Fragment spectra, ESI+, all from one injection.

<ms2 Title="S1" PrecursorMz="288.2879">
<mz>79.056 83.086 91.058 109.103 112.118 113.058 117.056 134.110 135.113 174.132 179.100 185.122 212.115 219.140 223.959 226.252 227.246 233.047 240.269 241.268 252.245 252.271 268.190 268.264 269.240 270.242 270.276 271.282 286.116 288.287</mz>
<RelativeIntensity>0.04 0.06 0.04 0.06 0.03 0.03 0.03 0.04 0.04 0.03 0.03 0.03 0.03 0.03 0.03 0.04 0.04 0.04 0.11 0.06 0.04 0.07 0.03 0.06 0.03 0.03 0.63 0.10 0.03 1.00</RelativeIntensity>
<assignment>"" "C6H11+" "" "" "" "" "" "" "" "" "" "" "" "" "" "C15H32N+ (C2H6O2 lost)" "" "" "C16H34N+ (CH4O2 lost)" "" "" "" "" "" "" "" "C17H36NO+ (H2O lost)" "" "" "precursor"</assignment>
</ms2>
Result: Ion C17H38NO2+, likely [M+H]+ of C17H37NO2; structure open. Retention 404 s.

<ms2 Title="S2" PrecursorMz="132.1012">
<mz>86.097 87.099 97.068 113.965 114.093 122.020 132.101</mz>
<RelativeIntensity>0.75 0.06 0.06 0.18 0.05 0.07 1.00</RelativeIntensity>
<assignment>"C5H12N+ (CH2O2 lost)" "" "" "" "" "" "precursor"</assignment>
</ms2>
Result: Tentatively Leucine, CC(C)CC(N)C(=O)O or a related isomer (C6H13NO2, [M+H]+). Retention 405 s.
Candidates for C6H13NO2 [M+H]+, with the chance of each: Leucine, CC(C)CC(N)C(=O)O (61%) | Isoleucine, CCC(C)C(N)C(=O)O (7%) | something else (32%)

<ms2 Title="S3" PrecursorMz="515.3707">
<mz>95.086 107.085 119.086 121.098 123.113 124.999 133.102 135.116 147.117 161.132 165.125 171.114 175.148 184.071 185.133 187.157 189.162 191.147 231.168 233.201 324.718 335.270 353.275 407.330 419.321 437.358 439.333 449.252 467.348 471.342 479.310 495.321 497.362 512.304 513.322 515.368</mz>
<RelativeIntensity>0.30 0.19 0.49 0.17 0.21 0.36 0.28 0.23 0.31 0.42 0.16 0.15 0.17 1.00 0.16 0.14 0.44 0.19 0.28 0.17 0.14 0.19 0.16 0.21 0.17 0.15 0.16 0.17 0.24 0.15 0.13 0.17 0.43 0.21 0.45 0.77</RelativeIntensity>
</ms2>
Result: Mass differences fit H2O to 497.362. Fragments with one fitting formula: 161.132 C12H17+, 107.085 C8H11+, 95.086 C7H11+. Retention 407 s.

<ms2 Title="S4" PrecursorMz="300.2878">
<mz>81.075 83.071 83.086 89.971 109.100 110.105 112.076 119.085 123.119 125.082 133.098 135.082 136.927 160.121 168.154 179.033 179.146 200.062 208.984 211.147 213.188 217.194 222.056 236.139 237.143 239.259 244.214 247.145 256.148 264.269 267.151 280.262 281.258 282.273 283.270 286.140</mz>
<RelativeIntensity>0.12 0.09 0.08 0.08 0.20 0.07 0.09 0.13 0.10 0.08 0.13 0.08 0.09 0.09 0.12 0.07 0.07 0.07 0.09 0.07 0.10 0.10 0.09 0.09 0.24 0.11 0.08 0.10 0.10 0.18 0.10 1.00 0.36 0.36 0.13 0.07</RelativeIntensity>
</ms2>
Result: Fragments with one fitting formula: 83.086 C6H11+. Retention 408 s.

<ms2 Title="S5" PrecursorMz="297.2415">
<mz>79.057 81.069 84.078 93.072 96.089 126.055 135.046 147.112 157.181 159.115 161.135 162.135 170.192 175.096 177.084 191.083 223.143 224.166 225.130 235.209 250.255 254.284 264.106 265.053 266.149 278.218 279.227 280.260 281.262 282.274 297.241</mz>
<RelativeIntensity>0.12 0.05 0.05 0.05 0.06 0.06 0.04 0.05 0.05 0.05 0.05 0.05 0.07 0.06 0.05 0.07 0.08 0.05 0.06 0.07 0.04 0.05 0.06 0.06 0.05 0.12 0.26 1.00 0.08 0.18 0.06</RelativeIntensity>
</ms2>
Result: Tentative composition C18H33O3+. A better scan would help confirm this. Some main peaks are unassigned, so the spectrum may be mixed. Retention 408 s.

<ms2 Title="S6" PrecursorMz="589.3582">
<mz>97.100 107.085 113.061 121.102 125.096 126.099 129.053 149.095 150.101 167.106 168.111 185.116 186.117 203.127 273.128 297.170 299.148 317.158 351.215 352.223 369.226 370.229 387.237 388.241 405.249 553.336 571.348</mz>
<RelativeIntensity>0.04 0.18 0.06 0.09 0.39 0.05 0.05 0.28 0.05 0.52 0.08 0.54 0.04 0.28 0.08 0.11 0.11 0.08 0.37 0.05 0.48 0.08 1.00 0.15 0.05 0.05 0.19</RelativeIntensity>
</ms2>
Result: Ranked ion formulas (unconfirmed): C30H53O11+ (score 0.68, explains 94%); C31H49N4O7+ (score 0.19, explains 97%); C36H49N2O5+ (score 0.11, explains 94%). The first would be C30H52O11 as [M+H]+. If C30H53O11+: fragment formulas: 571.348 C30H51O10+, 553.336 C30H49O9+, 405.249 C20H37O8+, 387.237 C20H35O7+, 369.226 C20H33O6+, 351.215 C20H31O5+, 317.158 C15H25O7+, 299.148 C15H23O6+, 297.170 C16H25O5+, 273.128 C20H17O+, 203.127 C10H19O4+, 185.116 C10H17O3+, 167.106 C10H15O2+, 149.095 C10H13O+, 129.053 C6H9O3+, 125.096 C8H13O+, 121.102 C9H13+, 107.085 C8H11+, 97.100 C7H13+. Mass differences fit H2O to 571.348. Retention 411 s.

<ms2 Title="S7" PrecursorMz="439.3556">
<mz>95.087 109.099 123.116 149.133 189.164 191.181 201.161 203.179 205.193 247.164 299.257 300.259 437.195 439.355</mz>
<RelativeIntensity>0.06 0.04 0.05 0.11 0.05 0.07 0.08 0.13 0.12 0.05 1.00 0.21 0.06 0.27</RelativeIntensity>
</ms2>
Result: Ion formula C30H47O2+; adduct and structure open. Some main peaks are unassigned, so the spectrum may be mixed. Retention 416 s.

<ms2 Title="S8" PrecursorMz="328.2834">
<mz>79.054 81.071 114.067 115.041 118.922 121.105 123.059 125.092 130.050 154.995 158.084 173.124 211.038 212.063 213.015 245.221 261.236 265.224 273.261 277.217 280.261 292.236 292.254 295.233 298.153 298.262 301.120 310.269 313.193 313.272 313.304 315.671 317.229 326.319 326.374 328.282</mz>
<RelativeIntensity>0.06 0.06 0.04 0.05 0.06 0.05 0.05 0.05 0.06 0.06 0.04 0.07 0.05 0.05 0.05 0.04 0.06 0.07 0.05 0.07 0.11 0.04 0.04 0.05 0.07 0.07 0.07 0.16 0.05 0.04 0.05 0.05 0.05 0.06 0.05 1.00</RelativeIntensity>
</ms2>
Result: Tentative composition C19H38NO3+. A better scan would help confirm this. Retention 417 s.

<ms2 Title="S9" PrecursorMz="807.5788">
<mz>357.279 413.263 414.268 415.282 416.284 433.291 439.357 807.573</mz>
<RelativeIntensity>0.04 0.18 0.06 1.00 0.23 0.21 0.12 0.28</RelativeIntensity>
<assignment>"C24H37O2+" "" "" "" "" "" "C30H47O2+" "precursor"</assignment>
</ms2>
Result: Ion formula C48H80NaO8+; adduct and structure open. A better scan would help confirm this. Retention 417 s.

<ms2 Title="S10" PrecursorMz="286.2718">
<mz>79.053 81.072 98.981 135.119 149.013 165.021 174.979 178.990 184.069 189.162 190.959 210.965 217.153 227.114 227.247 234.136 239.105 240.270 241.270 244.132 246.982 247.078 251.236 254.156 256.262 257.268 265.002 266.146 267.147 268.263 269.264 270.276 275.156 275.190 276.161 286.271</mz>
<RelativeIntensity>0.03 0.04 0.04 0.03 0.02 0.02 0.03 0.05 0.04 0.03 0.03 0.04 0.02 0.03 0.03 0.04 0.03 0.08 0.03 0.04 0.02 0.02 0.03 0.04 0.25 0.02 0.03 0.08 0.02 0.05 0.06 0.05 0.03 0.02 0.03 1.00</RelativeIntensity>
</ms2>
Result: Tentative composition C17H36NO2+. Retention 419 s.

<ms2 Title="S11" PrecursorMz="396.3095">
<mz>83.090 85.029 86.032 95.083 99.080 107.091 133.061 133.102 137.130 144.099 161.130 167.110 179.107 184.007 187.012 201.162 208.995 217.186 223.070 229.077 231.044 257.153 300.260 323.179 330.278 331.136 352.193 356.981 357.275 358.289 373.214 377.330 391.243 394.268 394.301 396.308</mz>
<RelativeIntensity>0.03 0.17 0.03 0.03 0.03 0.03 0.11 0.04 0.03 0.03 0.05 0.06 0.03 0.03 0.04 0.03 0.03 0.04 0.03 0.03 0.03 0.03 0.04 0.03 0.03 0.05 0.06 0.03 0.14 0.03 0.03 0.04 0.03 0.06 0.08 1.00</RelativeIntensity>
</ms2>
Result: Tentative composition C23H42NO4+. Retention 419 s.

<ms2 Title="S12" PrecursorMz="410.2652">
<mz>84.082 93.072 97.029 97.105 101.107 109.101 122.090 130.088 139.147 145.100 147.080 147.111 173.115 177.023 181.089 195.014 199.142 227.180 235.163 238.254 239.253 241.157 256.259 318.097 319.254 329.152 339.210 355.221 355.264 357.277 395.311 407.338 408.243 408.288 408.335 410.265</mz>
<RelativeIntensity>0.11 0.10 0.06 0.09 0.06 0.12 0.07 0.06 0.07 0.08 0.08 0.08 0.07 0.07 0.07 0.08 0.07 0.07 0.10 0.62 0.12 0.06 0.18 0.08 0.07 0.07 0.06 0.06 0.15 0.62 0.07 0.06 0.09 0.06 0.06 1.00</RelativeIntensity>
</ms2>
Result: Ion formula C19H41NO6P+; adduct and structure open. A better scan would help confirm this. Retention 419 s.

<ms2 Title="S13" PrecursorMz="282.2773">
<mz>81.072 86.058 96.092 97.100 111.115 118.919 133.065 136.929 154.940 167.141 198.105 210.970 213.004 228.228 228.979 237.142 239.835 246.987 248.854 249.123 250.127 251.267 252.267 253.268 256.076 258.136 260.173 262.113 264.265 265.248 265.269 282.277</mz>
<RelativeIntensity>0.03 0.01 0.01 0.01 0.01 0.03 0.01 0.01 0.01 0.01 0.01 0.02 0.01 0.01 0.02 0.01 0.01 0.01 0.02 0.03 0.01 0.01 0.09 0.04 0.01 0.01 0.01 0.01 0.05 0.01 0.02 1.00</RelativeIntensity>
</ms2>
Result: Ion formula C18H36NO+; adduct and structure open. Retention 422 s.

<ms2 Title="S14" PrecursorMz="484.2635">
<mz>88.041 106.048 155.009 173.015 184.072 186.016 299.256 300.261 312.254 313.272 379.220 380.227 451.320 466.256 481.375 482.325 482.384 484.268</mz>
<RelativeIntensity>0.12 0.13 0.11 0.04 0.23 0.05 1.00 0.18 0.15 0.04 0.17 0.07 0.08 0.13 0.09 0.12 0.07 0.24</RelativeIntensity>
<assignment>"" "C3H8NO3+" "C3H8O5P+" "" "C5H15NO4P+" "" "C18H35O3+ (C3H8NO6P lost)" "" "C18H34NO3+ (C3H9O6P lost)" "C19H37O3+ (C2H6NO6P lost)" "C18H36O6P+ (C3H7NO3 lost)" "" "" "C21H41NO8P+ (H2O lost)" "" "" "" "precursor"</assignment>
</ms2>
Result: Tentatively the lipid LPS 15:0 (C21H42NO9P, [M+H]+). Retention 423 s.

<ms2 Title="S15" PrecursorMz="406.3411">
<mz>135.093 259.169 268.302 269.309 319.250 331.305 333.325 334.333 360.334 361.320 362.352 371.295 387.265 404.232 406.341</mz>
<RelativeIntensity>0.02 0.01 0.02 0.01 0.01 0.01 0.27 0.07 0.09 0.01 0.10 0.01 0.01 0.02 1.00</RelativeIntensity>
<assignment>"C8H11N2+" "" "" "" "" "" "C22H41N2+ (C2H3NO2 lost)" "" "C23H42N3+ (CH2O2 lost)" "C23H41N2O+ (CH3NO lost)" "C23H44N3+ (CO2 lost)" "" "" "" "precursor"</assignment>
</ms2>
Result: Tentative composition C24H44N3O2+. Retention 425 s.

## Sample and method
Source: Mus musculus
Mass spectrometer: maXis
This injection: method: reverse phase C18, ESI positive, maXis Impact HD; strain: C57Bl/6; health: no IgA; antibiotics: none; treatment: normal chow diet; material: feces; extract: ethanol-water (9:1); time: 2 months; genotype: Iga knockout
Study: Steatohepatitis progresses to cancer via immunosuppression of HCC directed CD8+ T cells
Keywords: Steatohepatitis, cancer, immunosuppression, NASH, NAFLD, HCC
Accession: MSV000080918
